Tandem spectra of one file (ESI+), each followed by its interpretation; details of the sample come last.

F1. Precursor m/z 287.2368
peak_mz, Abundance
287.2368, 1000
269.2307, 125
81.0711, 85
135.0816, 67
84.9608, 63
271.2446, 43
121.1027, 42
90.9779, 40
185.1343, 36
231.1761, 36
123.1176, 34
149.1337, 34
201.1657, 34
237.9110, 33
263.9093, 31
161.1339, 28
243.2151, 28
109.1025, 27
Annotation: Mass differences fit C4H8 to 231.1761. Ion formula C20H31O+; adduct and structure open. RT = 1.6 min

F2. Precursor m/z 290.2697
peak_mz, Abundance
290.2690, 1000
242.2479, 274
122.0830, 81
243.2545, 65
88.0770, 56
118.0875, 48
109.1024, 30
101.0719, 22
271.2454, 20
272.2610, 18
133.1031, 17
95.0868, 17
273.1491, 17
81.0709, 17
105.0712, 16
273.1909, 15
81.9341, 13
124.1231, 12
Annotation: Ranked ion formulas (unconfirmed): C16H36NO3+ 0.10. RT = 4.8 min

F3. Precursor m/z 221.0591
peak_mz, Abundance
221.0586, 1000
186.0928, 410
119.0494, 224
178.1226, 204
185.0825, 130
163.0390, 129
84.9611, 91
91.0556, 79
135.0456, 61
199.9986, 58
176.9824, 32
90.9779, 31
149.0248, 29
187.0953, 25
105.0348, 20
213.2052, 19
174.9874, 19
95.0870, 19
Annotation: Mass differences fit HCl to 185.0825. Tentative composition C10H10ClN4+. This spectrum alone may not be enough to confirm it. RT = 1.0 min

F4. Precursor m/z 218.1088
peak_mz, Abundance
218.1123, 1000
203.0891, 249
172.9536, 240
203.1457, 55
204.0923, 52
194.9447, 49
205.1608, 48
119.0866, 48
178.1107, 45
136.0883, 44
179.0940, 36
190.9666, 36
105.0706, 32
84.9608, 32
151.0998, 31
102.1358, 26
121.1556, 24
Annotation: Not annotated. RT = 4.1 min

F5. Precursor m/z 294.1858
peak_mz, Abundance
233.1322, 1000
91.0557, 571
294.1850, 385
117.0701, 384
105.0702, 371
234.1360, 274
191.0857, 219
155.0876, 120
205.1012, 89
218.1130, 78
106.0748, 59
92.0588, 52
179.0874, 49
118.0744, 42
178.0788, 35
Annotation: Fragments with one fitting formula: 117.0701 C9H9+, 105.0702 C8H9+. RT = 4.2 min

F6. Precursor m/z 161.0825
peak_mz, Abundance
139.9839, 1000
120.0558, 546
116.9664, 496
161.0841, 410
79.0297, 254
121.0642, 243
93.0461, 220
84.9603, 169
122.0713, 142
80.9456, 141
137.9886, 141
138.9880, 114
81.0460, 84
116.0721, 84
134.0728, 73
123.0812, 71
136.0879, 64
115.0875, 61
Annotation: Ion formula C8H9N4+; adduct and structure open. Much of the strong signal is not assigned to this ion. RT = 3.7 min

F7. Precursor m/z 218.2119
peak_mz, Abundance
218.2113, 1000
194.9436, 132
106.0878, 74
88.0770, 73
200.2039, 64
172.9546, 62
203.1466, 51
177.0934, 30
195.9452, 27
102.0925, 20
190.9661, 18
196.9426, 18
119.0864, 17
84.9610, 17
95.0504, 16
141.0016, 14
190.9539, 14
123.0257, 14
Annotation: Ion formula C12H28NO2+; adduct and structure open. This scan alone may not settle the call. RT = 3.0 min

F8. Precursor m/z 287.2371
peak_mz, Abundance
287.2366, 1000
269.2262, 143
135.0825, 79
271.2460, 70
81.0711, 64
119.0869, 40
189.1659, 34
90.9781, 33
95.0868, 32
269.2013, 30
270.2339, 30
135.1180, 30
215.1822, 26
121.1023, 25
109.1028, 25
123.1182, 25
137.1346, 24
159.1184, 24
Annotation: Ion formula C20H31O+; adduct and structure open. RT = 3.1 min

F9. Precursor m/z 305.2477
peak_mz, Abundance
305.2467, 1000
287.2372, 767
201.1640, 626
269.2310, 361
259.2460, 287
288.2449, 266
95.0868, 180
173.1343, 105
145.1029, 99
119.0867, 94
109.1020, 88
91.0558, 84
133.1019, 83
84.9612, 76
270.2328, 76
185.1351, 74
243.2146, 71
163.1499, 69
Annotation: Fragments with one fitting formula: 133.1019 C10H13+, 119.0867 C9H11+, 109.1020 C8H13+. RT = 2.8 min

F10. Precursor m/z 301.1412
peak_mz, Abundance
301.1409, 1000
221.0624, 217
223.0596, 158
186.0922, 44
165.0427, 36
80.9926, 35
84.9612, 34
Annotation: Tentative composition C16H22NaO4+. Another ion of the same compound would help confirm this. RT = 0.7 min

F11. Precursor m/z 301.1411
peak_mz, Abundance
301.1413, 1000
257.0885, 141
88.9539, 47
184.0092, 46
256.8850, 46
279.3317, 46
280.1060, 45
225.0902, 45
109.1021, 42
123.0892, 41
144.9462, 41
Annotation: Tentative composition C16H22NaO4+. Another ion of the same compound would help confirm this. RT = 2.5 min

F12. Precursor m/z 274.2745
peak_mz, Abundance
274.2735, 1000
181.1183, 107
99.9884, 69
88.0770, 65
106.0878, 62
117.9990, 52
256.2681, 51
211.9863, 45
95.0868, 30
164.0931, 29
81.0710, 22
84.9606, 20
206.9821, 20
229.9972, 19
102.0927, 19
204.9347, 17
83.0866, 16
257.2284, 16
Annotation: Ion formula C16H36NO2+; adduct and structure open. RT = 4.7 min

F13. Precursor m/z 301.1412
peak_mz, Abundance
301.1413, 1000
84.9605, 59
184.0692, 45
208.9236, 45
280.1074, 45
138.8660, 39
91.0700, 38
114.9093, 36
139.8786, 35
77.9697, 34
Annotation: Tentative composition C16H22NaO4+. Another ion of the same compound would help confirm this. RT = 1.2 min

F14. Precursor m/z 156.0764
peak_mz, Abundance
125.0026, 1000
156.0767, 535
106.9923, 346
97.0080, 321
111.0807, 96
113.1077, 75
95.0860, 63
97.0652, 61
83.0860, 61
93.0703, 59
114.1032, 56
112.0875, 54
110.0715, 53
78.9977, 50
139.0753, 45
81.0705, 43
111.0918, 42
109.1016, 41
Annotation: Fragments with one fitting formula: 112.0875 C5H10N3+, 111.0807 C7H11O+, 110.0715 C5H8N3+. RT = 3.3 min

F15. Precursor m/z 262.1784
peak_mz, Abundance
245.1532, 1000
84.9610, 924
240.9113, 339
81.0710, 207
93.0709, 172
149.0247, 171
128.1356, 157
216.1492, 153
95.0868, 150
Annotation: Mass differences fit NH3 to 245.1532. Fragments with one fitting formula: 93.0709 C7H9+. RT = 4.6 min

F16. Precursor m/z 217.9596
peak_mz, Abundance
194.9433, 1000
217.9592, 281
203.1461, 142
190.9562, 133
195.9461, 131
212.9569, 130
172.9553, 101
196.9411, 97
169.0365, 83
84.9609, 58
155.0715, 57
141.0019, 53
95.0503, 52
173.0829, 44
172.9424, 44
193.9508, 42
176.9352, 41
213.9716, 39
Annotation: Likely inorganic or metal-containing ion. RT = 0.8 min

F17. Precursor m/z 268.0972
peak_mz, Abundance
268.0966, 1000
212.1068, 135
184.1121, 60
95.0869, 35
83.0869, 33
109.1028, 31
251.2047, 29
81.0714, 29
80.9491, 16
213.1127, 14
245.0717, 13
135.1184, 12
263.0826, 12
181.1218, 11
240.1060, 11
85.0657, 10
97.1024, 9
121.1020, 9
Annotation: Ion formula C16H14NO3+; adduct and structure open. This scan alone may not settle the call. RT = 4.7 min.
Chance of each structure: Coumarin 343, O=C(O)c1cc2cc3c4c(c2oc1=O)CCCN4CCC3 as [M+H-H2O]+ 0.30; Cc1cc(=O)oc2c1c(=O)n1c3c(cccc23)CCC1 as [M+H]+ 0.04; other 0.66

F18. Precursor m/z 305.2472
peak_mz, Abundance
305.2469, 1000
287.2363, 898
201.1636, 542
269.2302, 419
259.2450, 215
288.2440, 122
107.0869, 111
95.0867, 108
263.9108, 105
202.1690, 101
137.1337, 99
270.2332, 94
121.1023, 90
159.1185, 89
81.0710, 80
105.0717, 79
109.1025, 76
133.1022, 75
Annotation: Ion C20H33O2+, likely [M+H]+ of C20H32O2; structure open. RT = 1.5 min

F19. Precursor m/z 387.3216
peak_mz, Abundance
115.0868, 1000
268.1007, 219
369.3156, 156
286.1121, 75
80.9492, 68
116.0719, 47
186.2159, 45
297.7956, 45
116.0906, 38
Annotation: Fragments with one fitting formula: 115.0868 C5H11N2O+. Ranked ion formulas (unconfirmed): C21H43N2O4+ 0.16. RT = 5.3 min

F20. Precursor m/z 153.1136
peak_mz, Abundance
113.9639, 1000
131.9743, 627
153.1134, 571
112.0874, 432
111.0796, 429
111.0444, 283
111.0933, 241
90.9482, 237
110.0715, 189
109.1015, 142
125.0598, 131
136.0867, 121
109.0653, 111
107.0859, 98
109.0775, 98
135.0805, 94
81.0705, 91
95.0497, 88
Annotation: Mass differences fit NH3 to 136.0867. Tentative composition C7H13N4+. This spectrum alone may not be enough to confirm it. Much of the strong signal is not assigned to this ion. RT = 4.2 min

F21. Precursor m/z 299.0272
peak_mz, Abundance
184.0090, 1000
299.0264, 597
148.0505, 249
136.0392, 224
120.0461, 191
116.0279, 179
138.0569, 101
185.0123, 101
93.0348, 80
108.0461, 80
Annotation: Ion C10H11N4O3S2+, likely [M+H]+ of C10H10N4O3S2; structure open. RT = 2.5 min

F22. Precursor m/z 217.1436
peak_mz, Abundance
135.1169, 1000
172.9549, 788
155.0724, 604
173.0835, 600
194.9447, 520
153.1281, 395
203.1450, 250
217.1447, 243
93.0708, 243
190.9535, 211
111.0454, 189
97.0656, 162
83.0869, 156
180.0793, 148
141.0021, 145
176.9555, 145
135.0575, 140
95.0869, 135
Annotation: Mass differences fit CH2O2 + H2O to 153.1281. Tentative composition C11H21O4+. Another ion of the same compound would help confirm this. RT = 3.9 min

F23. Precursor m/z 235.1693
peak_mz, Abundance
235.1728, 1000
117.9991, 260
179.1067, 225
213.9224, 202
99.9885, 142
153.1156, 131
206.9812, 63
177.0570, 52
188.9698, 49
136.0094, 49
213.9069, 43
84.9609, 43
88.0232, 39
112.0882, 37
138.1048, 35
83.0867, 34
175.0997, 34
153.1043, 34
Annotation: Mass differences fit C4H8 to 179.1067. RT = 3.9 min

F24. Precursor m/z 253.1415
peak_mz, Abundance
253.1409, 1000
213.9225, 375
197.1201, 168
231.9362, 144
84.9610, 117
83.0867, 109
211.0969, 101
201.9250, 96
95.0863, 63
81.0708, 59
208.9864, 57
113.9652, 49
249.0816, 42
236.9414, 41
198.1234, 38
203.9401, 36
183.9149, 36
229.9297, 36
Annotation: Fragments with one fitting formula: 95.0863 C7H11+, 81.0708 C6H9+. RT = 0.2 min

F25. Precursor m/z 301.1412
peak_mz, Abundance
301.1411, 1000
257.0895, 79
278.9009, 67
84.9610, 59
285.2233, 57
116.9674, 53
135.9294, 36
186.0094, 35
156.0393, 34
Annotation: Ion formula C16H22NaO4+; adduct and structure open. Another ion of the same compound would help confirm this. RT = 1.8 min

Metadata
Mass spectrometer: Q Exactive
Study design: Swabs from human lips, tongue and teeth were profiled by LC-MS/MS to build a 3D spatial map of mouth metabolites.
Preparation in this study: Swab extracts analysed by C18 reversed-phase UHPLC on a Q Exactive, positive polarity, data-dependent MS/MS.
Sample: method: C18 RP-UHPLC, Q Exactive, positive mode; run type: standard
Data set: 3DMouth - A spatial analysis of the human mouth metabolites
